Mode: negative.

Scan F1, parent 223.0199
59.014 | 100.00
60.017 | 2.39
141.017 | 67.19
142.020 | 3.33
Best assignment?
Reads as salt cluster ion (C6H9O6Na2-). (p = 0.97). tR 115 s. CE 30.

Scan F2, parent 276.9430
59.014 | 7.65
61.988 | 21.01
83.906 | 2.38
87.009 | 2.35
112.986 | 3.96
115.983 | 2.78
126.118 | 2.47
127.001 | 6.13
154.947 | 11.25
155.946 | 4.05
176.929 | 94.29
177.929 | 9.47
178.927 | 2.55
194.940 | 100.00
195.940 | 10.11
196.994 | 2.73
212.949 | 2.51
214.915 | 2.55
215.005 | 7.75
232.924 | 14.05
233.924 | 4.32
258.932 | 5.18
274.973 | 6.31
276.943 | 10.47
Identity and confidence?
Reads as inorganic or metal-containing ion. (p = 0.80). tR 116 s. CE 30.

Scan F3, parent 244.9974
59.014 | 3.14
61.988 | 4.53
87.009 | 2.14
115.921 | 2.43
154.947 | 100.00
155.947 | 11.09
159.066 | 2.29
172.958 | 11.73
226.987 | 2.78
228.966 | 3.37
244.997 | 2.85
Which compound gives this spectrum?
Reads as inorganic or metal-containing ion. (p = 0.80). tR 116 s. CE 30.

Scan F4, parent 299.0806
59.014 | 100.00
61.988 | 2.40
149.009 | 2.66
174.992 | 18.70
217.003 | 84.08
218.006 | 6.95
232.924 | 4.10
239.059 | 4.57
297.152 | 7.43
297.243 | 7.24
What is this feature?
Formula candidates: C10H19O8S- (score 0.75, explains 55%). Assuming C10H19O8S-: main product ions: 239.059 C8H15O6S-, 217.003 C4H9O8S-, 174.992 C2H7O7S-, 59.014 C2H3O2-. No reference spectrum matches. The spectrum may be mixed. tR 116 s. CE 30.

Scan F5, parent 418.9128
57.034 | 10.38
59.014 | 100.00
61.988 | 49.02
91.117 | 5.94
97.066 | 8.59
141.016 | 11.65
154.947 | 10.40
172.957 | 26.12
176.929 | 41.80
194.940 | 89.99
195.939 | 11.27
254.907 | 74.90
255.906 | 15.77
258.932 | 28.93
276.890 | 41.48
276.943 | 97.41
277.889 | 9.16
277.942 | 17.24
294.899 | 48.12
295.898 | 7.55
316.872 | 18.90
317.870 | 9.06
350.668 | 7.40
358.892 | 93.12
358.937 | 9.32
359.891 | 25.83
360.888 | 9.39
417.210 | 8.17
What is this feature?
Reads as inorganic or metal-containing ion. (p = 0.80). tR 118 s. CE 30.

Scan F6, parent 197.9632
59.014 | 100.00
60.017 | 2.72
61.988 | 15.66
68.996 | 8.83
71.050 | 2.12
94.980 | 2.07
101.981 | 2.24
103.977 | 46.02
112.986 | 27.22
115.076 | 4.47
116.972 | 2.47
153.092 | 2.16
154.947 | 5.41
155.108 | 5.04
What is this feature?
No confident formula. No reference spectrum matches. tR 118 s. CE 30.

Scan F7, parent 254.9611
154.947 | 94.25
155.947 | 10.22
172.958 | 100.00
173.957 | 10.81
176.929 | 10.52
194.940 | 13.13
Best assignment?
Reads as inorganic or metal-containing ion. (p = 0.80) The spectrum may be mixed. tR 118 s. CE 30.

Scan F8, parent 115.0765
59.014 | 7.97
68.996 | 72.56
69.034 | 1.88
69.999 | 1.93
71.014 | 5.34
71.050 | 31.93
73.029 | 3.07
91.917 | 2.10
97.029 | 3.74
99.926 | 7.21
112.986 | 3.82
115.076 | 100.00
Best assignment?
Likely formula C6H12O2 ([M-H]-, ion C6H11O2-). tR 118 s. CE 30.

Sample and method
Acquired on: Thermo Q Exactive Orbitrap
Run type: pooled QC
Run details: chromatography: Reversed phase; ACQUITY UPLC BEH C18 (50 x 2.1 mm, 1.7 µm); material: Blood (serum)
Study: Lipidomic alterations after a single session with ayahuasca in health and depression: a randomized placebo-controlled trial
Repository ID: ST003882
